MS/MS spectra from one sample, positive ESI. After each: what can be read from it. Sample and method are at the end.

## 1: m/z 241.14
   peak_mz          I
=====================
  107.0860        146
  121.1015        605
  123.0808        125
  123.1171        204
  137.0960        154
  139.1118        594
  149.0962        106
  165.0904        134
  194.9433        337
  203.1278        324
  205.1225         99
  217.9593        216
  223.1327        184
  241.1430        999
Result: No formula scored well. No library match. RT = 182 s

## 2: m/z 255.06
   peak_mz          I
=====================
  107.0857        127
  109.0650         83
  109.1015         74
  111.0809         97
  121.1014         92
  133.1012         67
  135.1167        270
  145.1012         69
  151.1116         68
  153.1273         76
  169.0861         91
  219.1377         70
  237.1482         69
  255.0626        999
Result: No formula scored well. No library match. RT = 191 s

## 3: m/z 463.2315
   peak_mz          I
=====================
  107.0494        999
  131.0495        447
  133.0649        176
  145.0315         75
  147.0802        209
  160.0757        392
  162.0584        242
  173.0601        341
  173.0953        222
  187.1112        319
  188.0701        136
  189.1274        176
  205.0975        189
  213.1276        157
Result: Low-mass fragments fit 107.0494 C7H7O+. No formula scored well. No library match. RT = 200 s

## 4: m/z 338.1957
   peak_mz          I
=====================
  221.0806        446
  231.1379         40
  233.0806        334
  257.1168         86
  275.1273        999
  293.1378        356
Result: No formula scored well. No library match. RT = 202 s

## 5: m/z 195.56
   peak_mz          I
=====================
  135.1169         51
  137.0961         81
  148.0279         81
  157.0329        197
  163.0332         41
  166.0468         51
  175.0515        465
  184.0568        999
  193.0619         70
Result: No formula scored well. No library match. RT = 203 s

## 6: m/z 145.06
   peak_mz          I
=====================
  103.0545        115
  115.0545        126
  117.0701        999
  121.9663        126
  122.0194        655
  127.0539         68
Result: No formula scored well. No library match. RT = 214 s

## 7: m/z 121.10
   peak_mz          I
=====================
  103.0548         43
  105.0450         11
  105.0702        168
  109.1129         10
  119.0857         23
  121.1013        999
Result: Low-mass fragments fit 119.0857 C9H11+, 105.0702 C8H9+. No formula scored well. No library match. RT = 228 s

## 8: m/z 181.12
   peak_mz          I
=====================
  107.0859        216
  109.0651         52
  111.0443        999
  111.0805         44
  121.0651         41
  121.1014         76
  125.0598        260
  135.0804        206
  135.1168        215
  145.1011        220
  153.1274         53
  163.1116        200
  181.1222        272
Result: Low-mass fragments fit 135.0804 C9H11O+, 109.0651 C7H9O+, 107.0859 C8H11+. No formula scored well. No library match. RT = 230 s

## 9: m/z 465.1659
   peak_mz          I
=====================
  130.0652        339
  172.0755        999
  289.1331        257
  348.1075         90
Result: Low-mass fragments fit 130.0652 C9H8N+. No formula scored well. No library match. RT = 232 s

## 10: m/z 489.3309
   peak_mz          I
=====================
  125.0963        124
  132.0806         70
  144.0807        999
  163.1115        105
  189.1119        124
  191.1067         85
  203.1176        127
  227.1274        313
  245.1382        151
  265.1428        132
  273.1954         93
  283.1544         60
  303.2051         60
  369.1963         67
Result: Low-mass fragments fit 163.1115 C11H15O+, 144.0807 C10H10N+, 132.0806 C9H10N+, 125.0963 C8H13O+. No formula scored well. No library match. RT = 235 s

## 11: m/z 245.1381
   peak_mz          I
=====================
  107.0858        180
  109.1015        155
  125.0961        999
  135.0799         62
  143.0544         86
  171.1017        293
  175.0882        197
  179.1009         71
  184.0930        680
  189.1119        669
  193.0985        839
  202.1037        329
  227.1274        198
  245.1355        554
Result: Low-mass fragments fit 171.1017 C9H15O3+, 125.0961 C8H13O+, 109.1015 C8H13+, 107.0858 C8H11+. No formula scored well. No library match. RT = 240 s

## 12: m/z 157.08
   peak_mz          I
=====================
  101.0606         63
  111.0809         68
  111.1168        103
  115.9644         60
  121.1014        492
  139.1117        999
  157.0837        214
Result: No formula scored well. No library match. RT = 244 s

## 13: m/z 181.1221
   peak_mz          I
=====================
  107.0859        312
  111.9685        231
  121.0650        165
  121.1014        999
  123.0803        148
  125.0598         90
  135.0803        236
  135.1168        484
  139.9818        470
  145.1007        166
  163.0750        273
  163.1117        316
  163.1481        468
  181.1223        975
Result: Low-mass fragments fit 163.1117 C11H15O+, 135.1168 C10H15+, 135.0803 C9H11O+, 125.0598 C7H9O2+, 123.0803 C8H11O+, 121.0650 C8H9O+, 107.0859 C8H11+. No formula scored well. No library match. RT = 247 s

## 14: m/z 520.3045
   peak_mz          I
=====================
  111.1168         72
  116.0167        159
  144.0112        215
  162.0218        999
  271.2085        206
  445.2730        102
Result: Low-mass fragments fit 111.1168 C8H15+. No formula scored well. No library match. RT = 259 s

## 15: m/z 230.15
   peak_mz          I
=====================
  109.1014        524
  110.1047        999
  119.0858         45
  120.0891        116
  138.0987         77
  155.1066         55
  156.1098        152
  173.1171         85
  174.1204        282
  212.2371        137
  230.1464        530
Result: Low-mass fragments fit 173.1171 C9H17O3+, 155.1066 C9H15O2+, 109.1014 C8H13+. No formula scored well. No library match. RT = 266 s

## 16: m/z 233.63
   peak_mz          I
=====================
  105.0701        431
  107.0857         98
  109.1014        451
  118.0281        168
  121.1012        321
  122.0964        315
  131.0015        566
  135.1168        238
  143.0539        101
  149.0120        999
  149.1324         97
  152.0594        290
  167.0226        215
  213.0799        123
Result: No formula scored well. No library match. RT = 268 s

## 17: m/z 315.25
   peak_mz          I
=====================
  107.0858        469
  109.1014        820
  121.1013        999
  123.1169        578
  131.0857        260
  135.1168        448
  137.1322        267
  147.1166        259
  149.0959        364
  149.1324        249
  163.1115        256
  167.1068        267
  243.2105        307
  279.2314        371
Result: Low-mass fragments fit 109.1014 C8H13+, 107.0858 C8H11+. No formula scored well. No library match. RT = 269 s

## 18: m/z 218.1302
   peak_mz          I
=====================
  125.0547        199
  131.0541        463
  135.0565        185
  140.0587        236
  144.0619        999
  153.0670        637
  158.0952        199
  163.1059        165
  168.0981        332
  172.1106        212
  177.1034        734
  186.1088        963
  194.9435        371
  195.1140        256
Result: No formula scored well. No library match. RT = 272 s

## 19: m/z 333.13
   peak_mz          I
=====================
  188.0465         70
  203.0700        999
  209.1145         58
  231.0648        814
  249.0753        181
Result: No formula scored well. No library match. RT = 273 s

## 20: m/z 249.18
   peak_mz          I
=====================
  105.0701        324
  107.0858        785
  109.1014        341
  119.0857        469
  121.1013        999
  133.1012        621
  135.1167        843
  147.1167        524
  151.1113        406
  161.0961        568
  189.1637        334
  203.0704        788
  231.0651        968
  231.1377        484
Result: No formula scored well. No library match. RT = 275 s

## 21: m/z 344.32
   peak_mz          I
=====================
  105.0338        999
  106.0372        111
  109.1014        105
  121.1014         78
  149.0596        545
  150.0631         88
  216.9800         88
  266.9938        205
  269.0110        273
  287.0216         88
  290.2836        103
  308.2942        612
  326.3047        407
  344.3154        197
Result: Low-mass fragments fit 109.1014 C8H13+. No formula scored well. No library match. RT = 292 s

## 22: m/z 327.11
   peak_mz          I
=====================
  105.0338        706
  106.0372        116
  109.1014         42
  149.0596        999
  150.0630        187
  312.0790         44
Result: No formula scored well. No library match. RT = 293 s

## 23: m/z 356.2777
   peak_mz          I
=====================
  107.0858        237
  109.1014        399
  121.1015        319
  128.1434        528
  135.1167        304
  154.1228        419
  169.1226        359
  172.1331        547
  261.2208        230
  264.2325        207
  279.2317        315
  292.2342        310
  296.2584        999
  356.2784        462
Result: Low-mass fragments fit 172.1331 C9H18NO2+, 154.1228 C9H16NO+, 135.1167 C10H15+, 128.1434 C8H18N+, 109.1014 C8H13+, 107.0858 C8H11+. No formula scored well. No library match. RT = 301 s

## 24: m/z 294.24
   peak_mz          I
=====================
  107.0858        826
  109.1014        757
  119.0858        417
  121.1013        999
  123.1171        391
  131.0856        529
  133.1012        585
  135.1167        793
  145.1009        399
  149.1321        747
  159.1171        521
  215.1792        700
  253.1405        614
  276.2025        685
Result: No formula scored well. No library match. RT = 301 s

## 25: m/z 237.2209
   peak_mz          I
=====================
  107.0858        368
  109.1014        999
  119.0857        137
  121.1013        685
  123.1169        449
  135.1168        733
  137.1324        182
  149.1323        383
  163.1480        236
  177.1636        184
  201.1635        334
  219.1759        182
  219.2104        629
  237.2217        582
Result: Low-mass fragments fit 163.1480 C12H19+, 149.1323 C11H17+, 137.1324 C10H17+, 135.1168 C10H15+, 123.1169 C9H15+, 109.1014 C8H13+, 107.0858 C8H11+. No formula scored well. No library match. RT = 314 s

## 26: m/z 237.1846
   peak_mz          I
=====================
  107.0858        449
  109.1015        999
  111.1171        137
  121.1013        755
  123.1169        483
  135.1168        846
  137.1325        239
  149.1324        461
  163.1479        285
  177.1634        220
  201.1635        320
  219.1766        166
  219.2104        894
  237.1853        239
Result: Low-mass fragments fit 163.1479 C12H19+, 149.1324 C11H17+, 137.1325 C10H17+, 135.1168 C10H15+, 123.1169 C9H15+, 111.1171 C8H15+, 109.1015 C8H13+, 107.0858 C8H11+. No formula scored well. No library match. RT = 314 s

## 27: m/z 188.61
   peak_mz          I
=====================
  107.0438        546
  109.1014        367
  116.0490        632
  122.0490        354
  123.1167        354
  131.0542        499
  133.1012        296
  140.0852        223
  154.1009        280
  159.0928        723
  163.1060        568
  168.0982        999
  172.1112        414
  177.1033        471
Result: No formula scored well. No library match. RT = 315 s

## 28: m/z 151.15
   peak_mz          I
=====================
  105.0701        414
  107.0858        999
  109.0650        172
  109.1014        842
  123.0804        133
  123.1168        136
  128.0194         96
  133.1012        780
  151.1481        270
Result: Low-mass fragments fit 123.1168 C9H15+, 109.1014 C8H13+, 107.0858 C8H11+. No formula scored well. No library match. RT = 315 s

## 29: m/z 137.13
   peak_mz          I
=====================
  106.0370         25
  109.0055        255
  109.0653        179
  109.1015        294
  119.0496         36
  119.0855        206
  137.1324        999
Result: No formula scored well. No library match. RT = 315 s

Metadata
Organisms in the study include: Homo sapiens, Felis catus
Acquired on: qExactive
Run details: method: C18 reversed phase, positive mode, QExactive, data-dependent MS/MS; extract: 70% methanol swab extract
Project: Fermentation Festival Samples GNPS
